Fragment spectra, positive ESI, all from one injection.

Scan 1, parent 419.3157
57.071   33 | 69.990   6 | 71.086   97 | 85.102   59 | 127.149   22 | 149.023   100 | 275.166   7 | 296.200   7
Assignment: Formula: undetermined. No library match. Eluted at 6.7 min.

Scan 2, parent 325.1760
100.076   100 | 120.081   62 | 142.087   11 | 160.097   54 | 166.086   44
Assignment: Formula: undetermined. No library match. Eluted at 0.6 min.

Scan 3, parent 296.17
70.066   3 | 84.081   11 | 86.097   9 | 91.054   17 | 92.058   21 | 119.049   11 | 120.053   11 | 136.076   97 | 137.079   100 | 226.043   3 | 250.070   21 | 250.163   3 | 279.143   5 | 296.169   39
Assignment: Formula: undetermined. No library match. Eluted at 1.7 min.

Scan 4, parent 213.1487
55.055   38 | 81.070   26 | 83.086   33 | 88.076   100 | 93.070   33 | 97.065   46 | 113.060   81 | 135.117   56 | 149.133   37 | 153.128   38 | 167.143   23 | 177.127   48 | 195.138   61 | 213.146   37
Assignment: Formula: undetermined. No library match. Eluted at 2.5 min.

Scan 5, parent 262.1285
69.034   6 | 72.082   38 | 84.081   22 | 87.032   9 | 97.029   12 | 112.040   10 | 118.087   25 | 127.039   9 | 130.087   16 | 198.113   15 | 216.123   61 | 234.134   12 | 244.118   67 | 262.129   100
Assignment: Formula: undetermined. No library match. Eluted at 0.3 min.

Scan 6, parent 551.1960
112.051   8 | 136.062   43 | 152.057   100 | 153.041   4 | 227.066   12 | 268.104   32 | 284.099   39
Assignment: Formula: undetermined. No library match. Eluted at 0.4 min.

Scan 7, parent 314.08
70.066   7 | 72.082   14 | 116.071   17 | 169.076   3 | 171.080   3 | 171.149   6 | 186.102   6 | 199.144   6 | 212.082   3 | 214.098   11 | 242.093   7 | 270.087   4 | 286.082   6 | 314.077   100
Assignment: Formula: undetermined. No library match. Eluted at 1.5 min.

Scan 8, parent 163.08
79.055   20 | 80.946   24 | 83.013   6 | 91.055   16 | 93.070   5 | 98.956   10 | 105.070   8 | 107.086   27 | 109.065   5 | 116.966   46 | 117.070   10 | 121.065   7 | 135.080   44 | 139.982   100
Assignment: Formula: undetermined. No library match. Eluted at 2.4 min.

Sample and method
Species: Epicoccum nigrum
Instrument: Q Exactive Plus
Preparation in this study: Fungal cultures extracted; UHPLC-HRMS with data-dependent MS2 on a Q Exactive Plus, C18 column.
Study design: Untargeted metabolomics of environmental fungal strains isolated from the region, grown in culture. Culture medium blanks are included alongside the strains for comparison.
This injection: method: UHPLC-HRMS ddMS2 C18 Q Exactive Plus
Project: environmental fungi dataset 01
